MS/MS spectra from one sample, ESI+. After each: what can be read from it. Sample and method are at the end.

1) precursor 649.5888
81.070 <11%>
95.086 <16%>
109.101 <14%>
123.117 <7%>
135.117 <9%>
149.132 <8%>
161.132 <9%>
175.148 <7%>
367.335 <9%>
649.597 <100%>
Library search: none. Formula candidates: C45H77O2+, score 0.33. Fragments with one fitting formula: 161.132 C12H17+, 149.132 C11H17+, 135.117 C10H15+, 123.117 C9H15+, 109.101 C8H13+, 95.086 C7H11+, 81.070 C6H9+. tR 1103 s. Collision energy 25.

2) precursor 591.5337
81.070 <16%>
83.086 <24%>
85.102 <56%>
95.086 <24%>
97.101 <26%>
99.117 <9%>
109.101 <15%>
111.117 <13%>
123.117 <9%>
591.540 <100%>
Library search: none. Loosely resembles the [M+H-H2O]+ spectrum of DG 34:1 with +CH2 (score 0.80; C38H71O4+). Formula candidates: C38H71O4+, score 0.92. If C38H71O4+: fragments: 123.117 C9H15+, 111.117 C8H15+, 109.101 C8H13+, 99.117 C7H15+, 97.101 C7H13+, 95.086 C7H11+, 85.102 C6H13+, 83.086 C6H11+, 81.070 C6H9+. The spectrum may be mixed. tR 1103 s. Collision energy 25.

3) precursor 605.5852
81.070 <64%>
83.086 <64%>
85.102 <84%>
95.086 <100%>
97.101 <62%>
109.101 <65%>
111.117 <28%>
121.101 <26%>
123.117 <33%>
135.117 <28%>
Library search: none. Formula candidates: C40H77O3+, score 0.91. If right, neutral C40H76O3, [M+H]+. If C40H77O3+: fragment formulas: 135.117 C10H15+, 123.117 C9H15+, 121.101 C9H13+, 111.117 C8H15+, 109.101 C8H13+, 97.101 C7H13+, 95.086 C7H11+, 85.102 C6H13+, 83.086 C6H11+, 81.070 C6H9+. The spectrum may be mixed. tR 1103 s. Collision energy 25.

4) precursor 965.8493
95.086 <1%> <C7H11+>
575.500 <1%> <C35H68NaO4+>
597.485 <2%> <C37H66NaO4+>
599.500 <1%> <C37H68NaO4+>
625.517 <1%> <C39H70NaO4+>
661.611 <3%>
683.591 <4%>
709.608 <2%>
711.626 <1%> <C45H84NaO4+>
965.847 <100%> <C61H114NaO6+ precursor>
The ion is C61H114NaO6+. Class: Glycerolipids. Confidence 0.97. tR 1103 s. Collision energy 25.

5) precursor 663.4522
81.070 <22%> <C6H9+>
83.086 <18%> <C6H11+>
85.102 <24%> <C6H13+>
95.086 <31%> <C7H11+>
97.101 <18%> <C7H13+>
109.101 <20%> <C8H13+>
439.202 <20%> <C26H32O4P+>
495.265 <100%> <C30H40O4P+>
551.327 <74%> <C34H48O4P+>
607.390 <47%> <C38H56O4P+ loss of C4H8>
Tentatively Tris(2,4-di-tert-butylphenyl)phosphate, CC(C)(C)c1ccc(OP(=O)(Oc2ccc(C(C)(C)C)cc2C(C)(C)C)Oc2ccc(C(C)(C)C)cc2C(C)(C)C)c(C(C)(C)C)c1 or a related isomer (C42H63O4P, [M+H]+). Confidence 0.69. tR 1103 s. Collision energy 25.
Chance of each structure for C42H63O4P [M+H]+: Tris(2,4-di-tert-butylphenyl)phosphate, CC(C)(C)c1ccc(OP(=O)(Oc2ccc(C(C)(C)C)cc2C(C)(C)C)Oc2ccc(C(C)(C)C)cc2C(C)(C)C)c(C(C)(C)C)c1: 46%; tris(3,5-ditert-butylphenyl) phosphate, CC(C)(C)c1cc(OP(=O)(Oc2cc(C(C)(C)C)cc(C(C)(C)C)c2)Oc2cc(C(C)(C)C)cc(C(C)(C)C)c2)cc(C(C)(C)C)c1: 4%; other: 50%

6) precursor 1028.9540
81.070 <40%> <C6H9+>
95.086 <55%> <C7H11+>
102.128 <72%>
109.101 <37%> <C8H13+>
630.551 <34%>
688.630 <35%>
689.636 <40%>
715.649 <38%> <C46H85NO4+•>
728.664 <75%>
729.666 <100%>
Ion formula probably C66H126NO6+. Confidence 0.80. tR 1104 s. Collision energy 25.

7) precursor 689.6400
81.070 <10%> <C6H9+>
83.086 <9%> <C6H11+>
85.102 <6%> <C6H13+>
95.086 <14%> <C7H11+>
97.101 <10%> <C7H13+>
109.101 <9%> <C8H13+>
111.117 <5%> <C8H15+>
123.117 <5%> <C9H15+>
265.252 <5%> <C18H33O+>
689.642 <100%> <C45H85O4+ precursor>
Ion C45H85O4+, likely [M+H-H2O]+ of C45H86O5; structure open. Confidence 0.88. tR 1104 s. Collision energy 25.

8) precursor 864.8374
83.086 <17%> <C6H11+>
85.101 <35%> <C6H13+>
95.086 <25%> <C7H11+>
109.101 <17%> <C8H13+>
551.501 <45%>
565.549 <28%>
577.518 <35%>
579.533 <100%> <C37H71O4+>
591.570 <63%> <C39H75O3+>
607.565 <74%> <C39H75O4+>
Ion C55H110NO5+, likely [M+NH4]+ of C55H106O5; structure open. Class: Glycerolipids. Confidence 0.85. tR 1105 s. Collision energy 25.

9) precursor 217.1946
107.086 <8%> <C8H11+>
109.101 <7%> <C8H13+>
111.044 <9%>
121.101 <12%> <C9H13+ loss of C7H12>
135.117 <18%> <C10H15+ loss of C6H10>
147.117 <7%> <C11H15+ loss of C5H10>
155.070 <24%>
161.132 <11%> <C12H17+ loss of C4H8>
173.080 <21%>
217.195 <100%> <C16H25+ precursor>
The ion is C16H25+. Confidence 0.92. tR 1105 s. Collision energy 25.

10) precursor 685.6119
81.070 <16%> <C6H9+>
83.086 <11%> <C6H11+>
93.070 <5%> <C7H9+>
95.086 <22%> <C7H11+>
97.101 <10%> <C7H13+>
109.101 <12%> <C8H13+>
121.101 <8%> <C9H13+>
123.117 <6%> <C9H15+>
135.117 <8%> <C10H15+>
685.611 <100%> <C45H81O4+ precursor>
The ion is C45H81O4+. Class: Glycerolipids. A better scan would help confirm this. Confidence 0.95. tR 1105 s. Collision energy 25.

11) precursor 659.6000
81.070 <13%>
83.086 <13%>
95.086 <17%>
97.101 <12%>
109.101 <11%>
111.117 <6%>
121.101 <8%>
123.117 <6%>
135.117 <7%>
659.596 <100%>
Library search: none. No confident formula. Fragments with one fitting formula: 135.117 C10H15+, 123.117 C9H15+, 121.101 C9H13+, 111.117 C8H15+, 109.101 C8H13+, 97.101 C7H13+, 95.086 C7H11+, 83.086 C6H11+, 81.070 C6H9+. tR 1106 s. Collision energy 25.

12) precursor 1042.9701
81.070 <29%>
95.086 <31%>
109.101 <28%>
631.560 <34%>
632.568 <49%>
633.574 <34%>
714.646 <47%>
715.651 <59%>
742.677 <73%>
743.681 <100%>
Ion formula probably C67H128NO6+. tR 1107 s. Collision energy 25.

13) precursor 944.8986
83.086 <19%> <C6H11+>
85.102 <53%> <C6H13+>
95.086 <18%> <C7H11+>
97.101 <17%> <C7H13+>
591.570 <100%> <C39H75O3+>
617.584 <23%>
645.617 <65%> <C43H81O3+>
657.583 <17%>
671.635 <23%> <C45H83O3+>
685.611 <19%>
Ion formula probably C61H118NO5+. tR 1108 s. Collision energy 25.

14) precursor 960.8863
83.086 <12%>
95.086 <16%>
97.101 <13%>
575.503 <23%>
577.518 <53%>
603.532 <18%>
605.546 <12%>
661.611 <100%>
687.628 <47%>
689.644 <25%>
Ion formula probably C61H116NO6+. tR 1110 s. Collision energy 25.

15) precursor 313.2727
81.070 <8%> <C6H9+>
83.086 <6%> <C6H11+>
85.102 <9%> <C6H13+>
95.086 <13%> <C7H11+>
97.101 <6%> <C7H13+>
109.101 <8%> <C8H13+>
123.117 <5%> <C9H15+>
257.248 <4%> <C16H33O2+ loss of C3H4O>
271.226 <14%>
313.272 <100%> <C19H37O3+ precursor>
The ion is C19H37O3+. Confidence 1.00. tR 1111 s. Collision energy 25.

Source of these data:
Species: Homo sapiens
Instrument: ABI Sciex 6600 TripleTOF
Study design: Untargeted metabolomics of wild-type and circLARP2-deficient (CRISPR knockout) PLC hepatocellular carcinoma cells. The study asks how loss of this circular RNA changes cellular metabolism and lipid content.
Sample: genotype: wild type; strain: PLC/PRF/5 (PLC) hepatocellular carcinoma cell line; material: Cultured cells; chromatography: HILIC; ACQUITY UPLC BEH Amide (100 x 2.1mm,1.7um)
Dataset: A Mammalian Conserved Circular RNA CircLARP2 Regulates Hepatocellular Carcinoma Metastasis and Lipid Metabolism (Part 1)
